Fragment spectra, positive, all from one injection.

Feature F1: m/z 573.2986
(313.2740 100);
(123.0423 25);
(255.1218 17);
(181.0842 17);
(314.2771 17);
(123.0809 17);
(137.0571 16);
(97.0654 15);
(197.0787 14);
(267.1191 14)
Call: Low-mass fragments fit 97.0654 C6H9O+. RT = 400 s

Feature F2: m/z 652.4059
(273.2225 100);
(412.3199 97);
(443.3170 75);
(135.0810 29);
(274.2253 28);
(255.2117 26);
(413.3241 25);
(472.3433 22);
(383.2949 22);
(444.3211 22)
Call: Precursor loses C6H12O6 to 472.3433. Low-mass fragments fit 135.0810 C9H11O+. RT = 273 s

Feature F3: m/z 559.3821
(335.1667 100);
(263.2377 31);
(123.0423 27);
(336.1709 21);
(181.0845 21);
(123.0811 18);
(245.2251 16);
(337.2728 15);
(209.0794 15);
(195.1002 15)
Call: No annotation. RT = 484 s

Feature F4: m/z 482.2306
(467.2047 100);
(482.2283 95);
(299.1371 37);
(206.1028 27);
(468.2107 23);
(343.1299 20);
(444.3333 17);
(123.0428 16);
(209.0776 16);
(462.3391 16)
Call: Not annotated. RT = 379 s

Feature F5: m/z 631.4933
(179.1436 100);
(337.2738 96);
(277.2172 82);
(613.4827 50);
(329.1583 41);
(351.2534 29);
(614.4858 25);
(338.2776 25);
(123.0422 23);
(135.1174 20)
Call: Tentative composition C39H67O6+. RT = 623 s.
Annotated peaks: 613.4827 = C39H65O5+ loss of H2O; 351.2534 = C21H35O4+; 337.2738 = C21H37O3+; 277.2172 = C18H29O2+; 179.1436 = C12H19O+; 135.1174 = C10H15+

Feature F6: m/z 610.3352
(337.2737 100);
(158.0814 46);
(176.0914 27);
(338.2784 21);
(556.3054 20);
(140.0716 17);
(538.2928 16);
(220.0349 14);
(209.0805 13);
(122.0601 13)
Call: Precursor loses 3 H2O to 556.3054. Low-mass fragments fit 140.0716 C7H10NO2+, 122.0601 C7H8NO+. RT = 402 s

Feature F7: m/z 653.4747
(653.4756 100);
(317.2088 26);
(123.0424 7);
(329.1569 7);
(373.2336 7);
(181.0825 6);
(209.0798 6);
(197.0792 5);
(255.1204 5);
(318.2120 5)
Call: Tentative composition C39H66NaO6+. RT = 626 s.
Annotated peaks: 653.4756 = C39H66NaO6+ (precursor); 317.2088 = C18H30NaO3+

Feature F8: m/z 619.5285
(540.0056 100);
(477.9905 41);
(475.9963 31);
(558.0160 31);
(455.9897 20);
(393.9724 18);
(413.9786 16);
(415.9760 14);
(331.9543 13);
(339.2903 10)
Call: Tentative composition C39H71O5+. Some main peaks are unassigned, so the spectrum may be mixed. RT = 712 s

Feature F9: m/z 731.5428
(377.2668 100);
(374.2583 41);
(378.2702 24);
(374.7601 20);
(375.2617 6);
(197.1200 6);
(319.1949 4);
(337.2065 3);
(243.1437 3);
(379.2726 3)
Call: Tentatively the lipid MG 18:2 (C21H38O4, [2M+Na]+). This ion alone may not settle the call. RT = 483 s.
Annotated peaks: 377.2668 = C21H38NaO4+

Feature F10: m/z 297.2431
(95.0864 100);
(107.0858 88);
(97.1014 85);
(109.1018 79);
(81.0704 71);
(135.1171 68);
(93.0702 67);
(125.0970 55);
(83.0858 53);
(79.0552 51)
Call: Tentatively the lipid FA 18:2;O (C18H32O3, [M+H]+). RT = 451 s.
Annotated peaks: 135.1171 = C10H15+; 125.0970 = C8H13O+; 109.1018 = C8H13+; 107.0858 = C8H11+; 97.1014 = C7H13+; 95.0864 = C7H11+; 93.0702 = C7H9+; 83.0858 = C6H11+; 81.0704 = C6H9+; 79.0552 = C6H7+

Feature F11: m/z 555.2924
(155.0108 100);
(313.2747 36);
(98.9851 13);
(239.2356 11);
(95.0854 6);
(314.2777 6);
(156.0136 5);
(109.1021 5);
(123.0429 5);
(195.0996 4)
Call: Probably LPI 16:0, C25H49O12P, as [M+H-H2O]+. RT = 406 s.
Annotated peaks: 313.2747 = C19H37O3+; 155.0108 = C3H8O5P+; 109.1021 = C8H13+; 98.9851 = H4O4P+; 95.0854 = C7H11+

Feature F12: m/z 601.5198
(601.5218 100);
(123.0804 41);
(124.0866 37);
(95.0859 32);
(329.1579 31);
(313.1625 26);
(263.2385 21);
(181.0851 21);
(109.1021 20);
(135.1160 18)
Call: Composition C39H69O4+; not identified further. A better scan would help confirm this. RT = 704 s

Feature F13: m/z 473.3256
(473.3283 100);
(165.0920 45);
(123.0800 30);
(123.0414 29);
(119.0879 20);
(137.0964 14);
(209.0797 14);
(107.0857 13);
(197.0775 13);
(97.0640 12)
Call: Low-mass fragments fit 165.0920 C10H13O2+, 137.0964 C9H13O+, 107.0857 C8H11+. RT = 377 s

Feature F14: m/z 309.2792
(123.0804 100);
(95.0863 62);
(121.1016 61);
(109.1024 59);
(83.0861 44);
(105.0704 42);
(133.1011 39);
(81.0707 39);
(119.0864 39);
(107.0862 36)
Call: Likely formula C20H36O2 ([M+H]+, ion C20H37O2+). Class: Fatty Acyls. RT = 509 s.
Annotated peaks: 133.1011 = C10H13+; 119.0864 = C9H11+; 109.1024 = C8H13+; 107.0862 = C8H11+; 105.0704 = C8H9+; 95.0863 = C7H11+; 83.0861 = C6H11+; 81.0707 = C6H9+

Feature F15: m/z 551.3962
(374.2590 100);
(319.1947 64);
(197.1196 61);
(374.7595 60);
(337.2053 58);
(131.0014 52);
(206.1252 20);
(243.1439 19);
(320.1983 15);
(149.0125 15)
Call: Unknown. RT = 482 s

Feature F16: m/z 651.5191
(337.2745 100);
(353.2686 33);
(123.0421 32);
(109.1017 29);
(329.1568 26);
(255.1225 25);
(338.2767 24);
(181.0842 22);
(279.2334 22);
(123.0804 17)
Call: Tentative composition C39H71O7+. This ion alone may not settle the call. RT = 597 s

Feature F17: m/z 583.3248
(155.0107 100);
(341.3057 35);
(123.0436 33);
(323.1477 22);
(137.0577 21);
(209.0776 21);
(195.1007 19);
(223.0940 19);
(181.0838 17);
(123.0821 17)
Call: Tentative composition C32H48NaO8+. RT = 445 s.
Annotated peaks: 341.3057 = C21H41O3+; 323.1477 = C15H24NaO6+; 223.0940 = C10H16NaO4+; 181.0838 = C8H14NaO3+

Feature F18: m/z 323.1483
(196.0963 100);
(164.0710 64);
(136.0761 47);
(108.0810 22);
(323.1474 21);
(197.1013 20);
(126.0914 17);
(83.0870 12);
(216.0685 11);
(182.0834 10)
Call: Low-mass fragments fit 136.0761 C8H10NO+, 108.0810 C7H10N+. Possible markers: 136.0761 (tyrosine immonium). RT = 239 s

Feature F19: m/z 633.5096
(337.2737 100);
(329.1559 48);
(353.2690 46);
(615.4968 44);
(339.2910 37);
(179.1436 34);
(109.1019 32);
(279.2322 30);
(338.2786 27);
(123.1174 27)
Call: Tentative composition C39H69O6+. RT = 641 s.
Annotated peaks: 353.2690 = C21H37O4+; 339.2910 = C21H39O3+; 337.2737 = C21H37O3+; 279.2322 = C18H31O2+; 179.1436 = C12H19O+; 123.1174 = C9H15+; 109.1019 = C8H13+

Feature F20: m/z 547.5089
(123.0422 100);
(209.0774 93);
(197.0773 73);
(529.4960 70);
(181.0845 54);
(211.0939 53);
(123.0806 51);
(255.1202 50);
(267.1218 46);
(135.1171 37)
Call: Tentative composition C36H67O3+. This ion alone may not settle the call. Some main peaks are unassigned, so the spectrum may be mixed. RT = 536 s

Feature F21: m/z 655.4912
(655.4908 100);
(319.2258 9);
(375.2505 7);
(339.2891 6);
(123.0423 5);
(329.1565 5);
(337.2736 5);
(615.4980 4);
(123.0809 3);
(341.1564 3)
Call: No confident match or formula. RT = 618 s

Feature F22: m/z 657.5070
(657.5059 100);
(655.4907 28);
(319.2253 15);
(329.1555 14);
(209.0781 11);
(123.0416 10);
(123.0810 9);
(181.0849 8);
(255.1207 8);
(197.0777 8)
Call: Tentative composition C39H70NaO6+. RT = 638 s

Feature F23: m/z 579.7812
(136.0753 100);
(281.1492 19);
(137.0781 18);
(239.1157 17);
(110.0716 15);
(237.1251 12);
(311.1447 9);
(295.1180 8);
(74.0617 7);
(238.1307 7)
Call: Low-mass fragments fit 110.0716 C5H8N3+. RT = 207 s

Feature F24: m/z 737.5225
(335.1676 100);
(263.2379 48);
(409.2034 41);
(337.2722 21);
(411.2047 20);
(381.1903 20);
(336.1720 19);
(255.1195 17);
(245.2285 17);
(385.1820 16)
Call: Unassigned. RT = 486 s

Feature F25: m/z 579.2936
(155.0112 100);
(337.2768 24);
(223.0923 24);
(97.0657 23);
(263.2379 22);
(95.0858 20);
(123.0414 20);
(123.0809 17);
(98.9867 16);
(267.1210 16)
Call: Tentative composition C32H44NaO8+. RT = 395 s.
Annotated peaks: 267.1210 = C12H20NaO5+; 263.2379 = C18H31O+; 97.0657 = C6H9O+; 95.0858 = C7H11+

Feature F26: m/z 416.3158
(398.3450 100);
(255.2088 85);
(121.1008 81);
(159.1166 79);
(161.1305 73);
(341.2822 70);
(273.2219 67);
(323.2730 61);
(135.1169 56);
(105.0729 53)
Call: Composition C26H42NO3+; not identified further. RT = 338 s

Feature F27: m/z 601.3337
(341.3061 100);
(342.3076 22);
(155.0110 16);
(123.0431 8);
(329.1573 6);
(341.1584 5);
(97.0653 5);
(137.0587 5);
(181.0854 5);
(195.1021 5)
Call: Probably LPI 18:0, C27H53O12P, as [M+H]+. RT = 446 s.
Annotated peaks: 341.3061 = C21H41O3+; 155.0110 = C3H8O5P+; 97.0653 = C6H9O+

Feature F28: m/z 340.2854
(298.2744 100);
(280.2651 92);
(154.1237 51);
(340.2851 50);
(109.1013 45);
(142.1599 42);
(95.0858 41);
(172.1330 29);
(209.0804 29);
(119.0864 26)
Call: Likely formula C20H37NO3 ([M+H]+, ion C20H38NO3+). RT = 471 s.
Annotated peaks: 340.2851 = C20H38NO3+ (precursor); 298.2744 = C18H36NO2+ loss of C2H2O; 280.2651 = C18H34NO+ loss of C2H4O2; 172.1330 = C9H18NO2+; 154.1237 = C9H16NO+; 142.1599 = C9H20N+; 119.0864 = C9H11+; 109.1013 = C8H13+; 95.0858 = C7H11+

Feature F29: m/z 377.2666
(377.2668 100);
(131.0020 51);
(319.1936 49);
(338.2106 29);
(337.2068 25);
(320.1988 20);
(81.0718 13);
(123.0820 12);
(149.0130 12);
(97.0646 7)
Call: Composition C21H38NaO4+; not identified further. This ion alone may not settle the call. Some main peaks are unassigned, so the spectrum may be mixed. RT = 478 s

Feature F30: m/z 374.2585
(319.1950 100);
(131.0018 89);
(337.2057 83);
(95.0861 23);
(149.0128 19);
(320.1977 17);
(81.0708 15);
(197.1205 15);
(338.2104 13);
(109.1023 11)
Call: Low-mass fragments fit 95.0861 C7H11+, 81.0708 C6H9+. RT = 482 s

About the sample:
Organism listed for the study: Homo sapiens
Instrument: maXis
Method: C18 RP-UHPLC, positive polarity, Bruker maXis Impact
Extract: ethanol
Study: CIAO C18-LC-MS/MS Positive Polarity
Keywords: fecal, plasma, food
Repository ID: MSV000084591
